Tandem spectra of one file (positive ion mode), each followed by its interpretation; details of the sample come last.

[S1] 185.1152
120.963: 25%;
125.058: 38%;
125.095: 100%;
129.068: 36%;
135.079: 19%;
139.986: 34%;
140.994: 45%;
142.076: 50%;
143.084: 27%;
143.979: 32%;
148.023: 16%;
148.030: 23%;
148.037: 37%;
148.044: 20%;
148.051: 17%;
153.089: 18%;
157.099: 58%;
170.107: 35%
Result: Losses from the precursor: CH4O to 153.089, C2H4O2 to 125.095. C10H17O3+; most likely C10H16O3 as [M+H]+. No structure assigned. Some main peaks are unassigned, so the spectrum may be mixed. Eluted at 8.3 min.

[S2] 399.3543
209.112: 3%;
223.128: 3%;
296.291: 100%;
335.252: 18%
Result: Tentatively pendecamaine, CCCCCCCCCCCCCCCC(=O)NCCC[N+](C)(C)CC(=O)[O-] or a related isomer (C23H46N2O3, [M+H]+). Eluted at 9.4 min.
Ranked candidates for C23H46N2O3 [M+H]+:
- pendecamaine, CCCCCCCCCCCCCCCC(=O)NCCC[N+](C)(C)CC(=O)[O-], p=52%
- other, p=48%

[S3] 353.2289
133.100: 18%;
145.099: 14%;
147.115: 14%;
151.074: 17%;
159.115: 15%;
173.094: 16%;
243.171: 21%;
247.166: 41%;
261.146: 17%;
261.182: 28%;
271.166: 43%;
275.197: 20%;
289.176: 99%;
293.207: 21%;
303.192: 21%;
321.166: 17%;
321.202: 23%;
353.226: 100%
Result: Losses from the precursor: CH4O to 321.202, C2H4O2 to 293.207. C20H33O5+; most likely C20H32O5 as [M+H]+. No structure assigned. Eluted at 9.1 min.

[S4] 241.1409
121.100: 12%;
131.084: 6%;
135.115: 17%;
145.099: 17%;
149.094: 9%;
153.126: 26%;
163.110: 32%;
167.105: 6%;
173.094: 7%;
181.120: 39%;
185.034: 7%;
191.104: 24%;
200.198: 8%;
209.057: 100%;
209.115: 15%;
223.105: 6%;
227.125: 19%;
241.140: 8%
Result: Losses from the precursor: CH4O to 209.115, C2H4O2 to 181.120. C13H21O4+; most likely C13H20O4 as [M+H]+. No structure assigned. Eluted at 8.1 min.

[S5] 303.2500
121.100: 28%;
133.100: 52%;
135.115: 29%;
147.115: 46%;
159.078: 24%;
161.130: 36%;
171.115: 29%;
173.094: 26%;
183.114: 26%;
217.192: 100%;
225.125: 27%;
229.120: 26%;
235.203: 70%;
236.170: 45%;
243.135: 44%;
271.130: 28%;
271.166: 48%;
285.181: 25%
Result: C17H35O4+; most likely C17H34O4 as [M+H]+. No structure assigned. Eluted at 9.1 min.

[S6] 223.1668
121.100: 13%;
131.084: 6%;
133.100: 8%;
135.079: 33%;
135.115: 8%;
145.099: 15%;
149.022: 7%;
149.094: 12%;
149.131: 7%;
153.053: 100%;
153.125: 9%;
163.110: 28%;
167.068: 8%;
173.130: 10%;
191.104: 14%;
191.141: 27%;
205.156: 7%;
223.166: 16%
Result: Losses from the precursor: CH4O to 191.141. Composition C14H23O2+; not identified further. Eluted at 8.5 min.

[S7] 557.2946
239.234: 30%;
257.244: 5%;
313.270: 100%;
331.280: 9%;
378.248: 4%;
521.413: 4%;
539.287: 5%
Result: A weak lead: SQMG 16:0, C25H48O11S, [M+H]+. Eluted at 9.0 min.

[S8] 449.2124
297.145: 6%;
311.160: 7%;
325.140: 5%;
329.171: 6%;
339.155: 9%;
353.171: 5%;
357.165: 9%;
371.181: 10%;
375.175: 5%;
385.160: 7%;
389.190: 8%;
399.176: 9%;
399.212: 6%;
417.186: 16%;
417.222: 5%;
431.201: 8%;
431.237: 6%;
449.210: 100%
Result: Losses from the precursor: H2O to 431.201, CH4O to 417.186. C24H33O8+; most likely C24H32O8 as [M+H]+. No structure assigned. Eluted at 8.4 min.

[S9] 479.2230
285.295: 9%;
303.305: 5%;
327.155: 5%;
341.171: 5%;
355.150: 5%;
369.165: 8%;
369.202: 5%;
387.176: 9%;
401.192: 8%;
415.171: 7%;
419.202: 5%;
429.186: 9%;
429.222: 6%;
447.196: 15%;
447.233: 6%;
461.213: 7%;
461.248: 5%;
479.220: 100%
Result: Losses from the precursor: H2O to 461.213, CH4O to 447.196, C2H4O2 to 419.202. Tentative composition C25H35O9+. Eluted at 8.4 min.

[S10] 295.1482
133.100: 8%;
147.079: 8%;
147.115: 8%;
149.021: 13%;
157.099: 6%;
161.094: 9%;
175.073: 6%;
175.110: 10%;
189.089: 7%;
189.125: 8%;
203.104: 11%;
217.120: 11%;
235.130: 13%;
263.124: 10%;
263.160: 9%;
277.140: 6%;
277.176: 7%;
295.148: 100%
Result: Tentative composition C14H24NaO5+. Another ion of the same compound would help confirm this. Eluted at 8.1 min.

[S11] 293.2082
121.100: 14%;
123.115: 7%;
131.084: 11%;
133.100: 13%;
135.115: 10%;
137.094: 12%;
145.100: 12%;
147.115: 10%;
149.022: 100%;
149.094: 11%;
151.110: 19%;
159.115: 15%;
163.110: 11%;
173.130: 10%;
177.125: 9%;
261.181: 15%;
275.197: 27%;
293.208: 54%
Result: Losses from the precursor: H2O to 275.197, CH4O to 261.181. Composition C18H29O3+; not identified further. Eluted at 9.5 min.

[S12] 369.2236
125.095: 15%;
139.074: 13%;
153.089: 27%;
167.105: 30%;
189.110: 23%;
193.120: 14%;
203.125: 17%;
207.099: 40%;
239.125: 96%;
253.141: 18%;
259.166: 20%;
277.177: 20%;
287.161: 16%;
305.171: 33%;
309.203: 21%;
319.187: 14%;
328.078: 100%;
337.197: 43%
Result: Losses from the precursor: CH4O to 337.197, C2H4O2 to 309.203. C20H33O6+; most likely C20H32O6 as [M+H]+. No structure assigned. Eluted at 9.3 min.

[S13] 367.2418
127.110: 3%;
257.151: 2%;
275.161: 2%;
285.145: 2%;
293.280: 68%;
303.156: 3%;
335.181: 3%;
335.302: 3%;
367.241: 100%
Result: Tentative composition C19H36NaO5+. Another ion of the same compound would help confirm this. Eluted at 9.2 min.

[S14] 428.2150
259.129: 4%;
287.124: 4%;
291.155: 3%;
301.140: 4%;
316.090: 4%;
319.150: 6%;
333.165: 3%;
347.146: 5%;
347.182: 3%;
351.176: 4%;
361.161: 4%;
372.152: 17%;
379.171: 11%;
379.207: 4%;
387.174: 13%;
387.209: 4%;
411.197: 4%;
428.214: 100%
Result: Losses from the precursor: C4H8 to 372.152. Formula: undetermined. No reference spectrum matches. Eluted at 8.6 min.

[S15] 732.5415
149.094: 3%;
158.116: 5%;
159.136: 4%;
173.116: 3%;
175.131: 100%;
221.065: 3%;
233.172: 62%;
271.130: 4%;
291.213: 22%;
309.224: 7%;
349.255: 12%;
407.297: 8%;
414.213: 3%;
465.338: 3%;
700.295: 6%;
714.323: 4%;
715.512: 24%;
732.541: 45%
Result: Losses from the precursor: NH3 to 715.512. Small ions: 158.116 C8H16NO2+. Formula: undetermined. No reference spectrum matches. Eluted at 8.8 min.

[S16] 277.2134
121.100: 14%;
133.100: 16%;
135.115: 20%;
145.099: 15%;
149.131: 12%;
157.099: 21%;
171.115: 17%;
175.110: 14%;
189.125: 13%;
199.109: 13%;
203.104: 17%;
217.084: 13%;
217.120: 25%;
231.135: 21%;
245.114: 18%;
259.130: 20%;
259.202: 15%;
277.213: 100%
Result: Losses from the precursor: H2O to 259.202. Tentative composition C18H29O2+. Eluted at 7.9 min.

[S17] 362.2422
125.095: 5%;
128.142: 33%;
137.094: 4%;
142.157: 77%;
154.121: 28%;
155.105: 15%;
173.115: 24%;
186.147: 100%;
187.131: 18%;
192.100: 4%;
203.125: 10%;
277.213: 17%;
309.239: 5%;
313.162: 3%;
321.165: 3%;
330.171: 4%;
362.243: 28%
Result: Small ions: 173.115 C9H17O3+, 155.105 C9H15O2+, 154.121 C9H16NO+, 142.157 C9H20N+, 128.142 C8H18N+. Candidate ion formulas, none certain: C18H37NO4P+ (88% of fragment height). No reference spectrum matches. Eluted at 8.0 min.

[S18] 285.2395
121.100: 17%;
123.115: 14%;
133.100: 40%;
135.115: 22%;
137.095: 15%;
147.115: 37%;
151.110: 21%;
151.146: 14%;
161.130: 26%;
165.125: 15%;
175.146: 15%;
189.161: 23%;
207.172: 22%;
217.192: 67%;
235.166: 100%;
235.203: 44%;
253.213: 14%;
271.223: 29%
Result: Losses from the precursor: CH4O to 253.213. C17H33O3+; most likely C17H32O3 as [M+H]+. No structure assigned. Eluted at 9.1 min.

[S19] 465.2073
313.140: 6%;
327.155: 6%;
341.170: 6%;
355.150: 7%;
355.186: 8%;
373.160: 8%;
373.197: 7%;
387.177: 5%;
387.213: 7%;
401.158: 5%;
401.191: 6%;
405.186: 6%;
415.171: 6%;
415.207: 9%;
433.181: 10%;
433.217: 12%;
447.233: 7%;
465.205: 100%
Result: Losses from the precursor: CH4O to 433.181, C2H4O2 to 405.186, CH2O2 + H2O to 401.191. C24H33O9+; most likely C24H32O9 as [M+H]+. No structure assigned. Eluted at 8.6 min.

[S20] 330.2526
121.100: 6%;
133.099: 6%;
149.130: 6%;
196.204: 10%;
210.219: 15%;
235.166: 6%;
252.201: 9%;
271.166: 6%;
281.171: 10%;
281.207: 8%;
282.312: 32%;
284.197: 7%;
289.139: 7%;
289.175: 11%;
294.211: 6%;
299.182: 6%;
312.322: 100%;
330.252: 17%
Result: Small ions: 149.130 C11H17+, 133.099 C10H13+, 121.100 C9H13+. Formula: undetermined. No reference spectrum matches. Eluted at 9.0 min.

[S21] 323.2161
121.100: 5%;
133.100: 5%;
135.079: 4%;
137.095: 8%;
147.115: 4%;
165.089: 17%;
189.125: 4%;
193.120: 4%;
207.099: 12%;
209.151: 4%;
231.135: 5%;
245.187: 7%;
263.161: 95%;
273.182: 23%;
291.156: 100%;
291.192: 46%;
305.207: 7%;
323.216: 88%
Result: Tentative composition C17H32NaO4+. Another ion of the same compound would help confirm this. Eluted at 9.2 min.

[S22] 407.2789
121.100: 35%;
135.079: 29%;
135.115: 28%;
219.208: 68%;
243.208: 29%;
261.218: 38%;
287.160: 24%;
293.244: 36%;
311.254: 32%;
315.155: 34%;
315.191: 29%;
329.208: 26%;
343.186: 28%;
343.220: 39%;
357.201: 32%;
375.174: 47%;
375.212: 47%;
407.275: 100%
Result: Small ions: 135.115 C10H15+, 135.079 C9H11O+, 121.100 C9H13+. Formula: undetermined. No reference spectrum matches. Eluted at 9.3 min.

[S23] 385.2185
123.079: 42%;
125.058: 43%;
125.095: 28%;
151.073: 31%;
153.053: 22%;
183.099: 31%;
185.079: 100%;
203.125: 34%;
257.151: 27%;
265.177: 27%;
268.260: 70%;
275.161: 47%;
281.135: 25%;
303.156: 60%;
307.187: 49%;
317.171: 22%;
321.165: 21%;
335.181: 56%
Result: C20H33O7+; most likely C20H32O7 as [M+H]+. No structure assigned. Eluted at 8.8 min.

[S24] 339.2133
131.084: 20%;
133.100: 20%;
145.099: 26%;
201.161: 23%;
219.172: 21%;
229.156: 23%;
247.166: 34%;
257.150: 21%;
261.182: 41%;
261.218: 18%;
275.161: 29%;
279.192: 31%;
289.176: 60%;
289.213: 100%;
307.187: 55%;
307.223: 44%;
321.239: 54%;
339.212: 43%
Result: Losses from the precursor: CH4O to 307.187, C2H4O2 to 279.192. Composition C19H31O5+; not identified further. Eluted at 9.2 min.

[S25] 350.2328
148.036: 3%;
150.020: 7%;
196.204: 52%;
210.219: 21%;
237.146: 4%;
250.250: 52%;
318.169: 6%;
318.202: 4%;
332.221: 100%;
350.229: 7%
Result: Losses from the precursor: H2O to 332.221. C17H36NO4S+; most likely C17H35NO4S as [M+H]+. No structure assigned. Eluted at 8.8 min.

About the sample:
Listed for the study as a whole: Synechococcus, environmental samples
Instrument: Orbitrap Fusion
Preparation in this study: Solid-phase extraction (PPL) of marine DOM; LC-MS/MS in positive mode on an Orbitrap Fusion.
Material: algal extract diluted in marine DOM
Method: positive mode MS2, Orbitrap Fusion
Study: DOM Interlab-LCMS 2021 - lab20
Keywords: DOM, Inter-Lab study
Repository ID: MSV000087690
